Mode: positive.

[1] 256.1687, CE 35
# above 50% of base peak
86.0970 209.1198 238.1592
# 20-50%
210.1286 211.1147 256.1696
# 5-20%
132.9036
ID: Ion formula probably C17H22NO+. Estimated probability 0.76.
Peaks: m/z 256.1696 C17H22NO+ (precursor); m/z 238.1592 C17H20N+ loss of H2O; m/z 210.1286 C15H16N+ loss of C2H6O; m/z 209.1198 C15H15N+•; m/z 86.0970 C5H12N+

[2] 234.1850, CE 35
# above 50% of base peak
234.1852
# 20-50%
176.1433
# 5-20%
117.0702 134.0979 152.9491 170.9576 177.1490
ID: Ion formula probably C15H24NO+. Estimated probability 0.69.
Peaks: m/z 234.1852 C15H24NO+ (precursor); m/z 176.1433 C12H18N+ loss of C3H6O; m/z 117.0702 C9H9+

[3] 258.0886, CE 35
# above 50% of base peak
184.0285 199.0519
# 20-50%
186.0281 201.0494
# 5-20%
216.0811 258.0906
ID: Likely metal adduct ion. Estimated probability 0.57.

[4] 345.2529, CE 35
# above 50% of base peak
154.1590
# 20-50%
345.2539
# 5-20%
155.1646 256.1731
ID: Ion formula probably C21H33N2O2+. Estimated probability 0.65.
Peaks: m/z 345.2539 C21H33N2O2+ (precursor); m/z 154.1590 C10H20N+

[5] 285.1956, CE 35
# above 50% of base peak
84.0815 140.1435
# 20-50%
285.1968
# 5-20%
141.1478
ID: Ion formula probably C18H25N2O+. Estimated probability 0.69.
Peaks: m/z 285.1968 C18H25N2O+ (precursor); m/z 140.1435 C9H18N+; m/z 84.0815 C5H10N+

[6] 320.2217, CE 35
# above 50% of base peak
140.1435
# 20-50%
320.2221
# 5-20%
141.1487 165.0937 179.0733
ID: C19H30NO3+; most likely C19H29NO3 as [M+H]+. No structure assigned. Estimated probability 0.83.
Peaks: m/z 320.2221 C19H30NO3+ (precursor); m/z 140.1435 C9H18N+

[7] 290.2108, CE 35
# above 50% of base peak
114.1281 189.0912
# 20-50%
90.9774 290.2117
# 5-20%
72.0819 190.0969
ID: Ion formula probably C18H28NO2+. Estimated probability 0.56.
Peaks: m/z 290.2117 C18H28NO2+ (precursor); m/z 189.0912 C12H13O2+; m/z 114.1281 C7H16N+

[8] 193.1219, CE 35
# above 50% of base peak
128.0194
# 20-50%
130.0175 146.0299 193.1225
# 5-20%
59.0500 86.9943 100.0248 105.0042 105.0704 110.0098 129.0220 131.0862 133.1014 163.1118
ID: Ion formula probably C12H17O2+. May be an in-source fragment. Much of the strong signal is not assigned to this ion.
